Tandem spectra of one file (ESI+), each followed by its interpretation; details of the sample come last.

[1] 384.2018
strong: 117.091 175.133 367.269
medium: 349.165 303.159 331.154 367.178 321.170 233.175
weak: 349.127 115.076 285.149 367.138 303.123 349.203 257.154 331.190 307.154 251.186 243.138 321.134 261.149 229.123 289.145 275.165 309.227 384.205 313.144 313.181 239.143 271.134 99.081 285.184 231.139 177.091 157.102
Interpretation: Likely formula C19H26O7 ([M+NH4]+, ion C19H30NO7+). Estimated probability 0.88. Observed at 6.3 min.
Peak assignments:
- 384.205 C19H30NO7+ precursor
- 349.165 C19H25O6+ (H2O + NH3 lost)
- 331.154 C19H23O5+ (2 H2O + NH3 lost)
- 321.170 C18H25O5+ (CH5NO2 lost)
- 321.134 C17H21O6+ (C2H9NO lost)
- 307.154 C17H23O5+ (C2H7NO2 lost)
- 303.159 C18H23O4+ (CH7NO3 lost)
- 303.123 C17H19O5+ (C2H11NO2 lost)
- 289.145 C17H21O4+ (C2H9NO3 lost)
- 285.149 C18H21O3+ (CH9NO4 lost)
- 275.165 C17H23O3+
- 261.149 C16H21O3+
- 257.154 C17H21O2+
- 243.138 C16H19O2+
- 233.175 C12H25O4+
- 175.133 C9H19O3+
- 117.091 C6H13O2+
- 115.076 C6H11O2+

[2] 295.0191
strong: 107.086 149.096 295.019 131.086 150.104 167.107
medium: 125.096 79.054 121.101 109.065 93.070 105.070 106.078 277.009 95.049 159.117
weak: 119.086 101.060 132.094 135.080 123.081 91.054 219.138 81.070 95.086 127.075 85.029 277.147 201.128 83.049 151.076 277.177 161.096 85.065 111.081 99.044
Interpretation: Precursor loses H2O to 277.009. Low-mass fragments fit 93.070 C7H9+, 91.054 C7H7+, 85.065 C5H9O+, 85.029 C4H5O2+, 83.049 C5H7O+, 81.070 C6H9+, 79.054 C6H7+. Observed at 6.3 min.

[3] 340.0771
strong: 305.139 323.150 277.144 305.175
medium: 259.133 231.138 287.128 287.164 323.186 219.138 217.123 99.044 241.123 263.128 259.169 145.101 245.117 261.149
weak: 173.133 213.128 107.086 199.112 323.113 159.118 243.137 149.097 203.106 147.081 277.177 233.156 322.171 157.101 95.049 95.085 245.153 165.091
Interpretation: Low-mass fragments fit 107.086 C8H11+, 99.044 C5H7O2+, 95.085 C7H11+, 95.049 C6H7O+. Observed at 6.3 min.

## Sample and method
Source given for the study: environmental samples
Acquired on: Q Exactive
Setting: coral reef
Material: reef water dissolved organic matter
Data set: Moorea2021 Diel PearlJam Recharge
